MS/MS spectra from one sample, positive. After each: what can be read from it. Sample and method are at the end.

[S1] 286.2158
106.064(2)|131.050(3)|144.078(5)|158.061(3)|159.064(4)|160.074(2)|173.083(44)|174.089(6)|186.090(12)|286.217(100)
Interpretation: Likely HMNQ, CCCCCCCCCc1[nH]c2ccccc2c(=O)c1C (C19H27NO, [M+H]+). Likely class: Quinolines and derivatives. (p = 0.77). RT = 5.2 min.
Possible structures for C19H27NO [M+H]+ (probability): HMNQ, CCCCCCCCCc1[nH]c2ccccc2c(=O)c1C (0.77) | not listed (0.23)
Peaks: 286.217 C19H28NO+ (precursor) | 186.090 C12H12NO+ | 160.074 C10H10NO+ | 158.061 C10H8NO+ | 131.050 C9H7O+ | 106.064 C7H8N+

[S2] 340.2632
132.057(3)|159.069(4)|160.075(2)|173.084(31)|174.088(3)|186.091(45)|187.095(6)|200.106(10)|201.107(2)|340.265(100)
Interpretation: Ion C23H34NO+, likely [M+H]+ of C23H33NO; structure open. Likely class: Quinolines and derivatives. (p = 0.98). RT = 4.3 min.
Possible structures for C23H33NO [M+H]+ (probability): 1-methyl-2-[(Z)-tridec-7-enyl]quinolin-4-one, CCCCCC=CCCCCCCc1cc(=O)c2ccccc2n1C (0.30) | not listed (0.70)
Peaks: 340.265 C23H34NO+ (precursor) | 200.106 C13H14NO+ | 186.091 C12H12NO+ | 160.075 C10H10NO+

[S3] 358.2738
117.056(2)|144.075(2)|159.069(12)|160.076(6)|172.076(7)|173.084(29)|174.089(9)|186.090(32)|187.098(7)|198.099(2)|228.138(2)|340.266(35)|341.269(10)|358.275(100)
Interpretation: Ion C23H36NO2+, likely [M+H]+ of C23H35NO2; structure open. Likely class: Quinolines and derivatives. (p = 0.77). RT = 3.7 min.
Possible structures for C23H35NO2 [M+H]+ (probability): 2-(12-hydroxy-12-methyltridecyl)-1H-quinolin-4-one, CC(C)(O)CCCCCCCCCCCc1cc(=O)c2ccccc2[nH]1 (0.20) | 2-(12-hydroxytridecyl)-1-methylquinolin-4-one, CC(O)CCCCCCCCCCCc1cc(=O)c2ccccc2n1C (0.18) | Cn1c(CCCCCCCCCCCCCO)cc(=O)c2ccccc21 (in silico) (0.04) | not listed (0.58)
Peaks: 358.275 C23H36NO2+ (precursor) | 340.266 C23H34NO+ | 228.138 C15H18NO+ | 186.090 C12H12NO+ | 172.076 C11H10NO+ | 160.076 C10H10NO+

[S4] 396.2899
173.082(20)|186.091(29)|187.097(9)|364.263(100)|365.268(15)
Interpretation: Tentative composition C26H38NO2+. (p = 0.64). RT = 4.1 min.
Peaks: 364.263 C25H34NO+ | 186.091 C12H12NO+

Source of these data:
Instrument: Maxis II HD Bruker q-TOF
Run details: run type: standard; material: 3-(3-methylbut-2-enyl)purin-6-amine
Study: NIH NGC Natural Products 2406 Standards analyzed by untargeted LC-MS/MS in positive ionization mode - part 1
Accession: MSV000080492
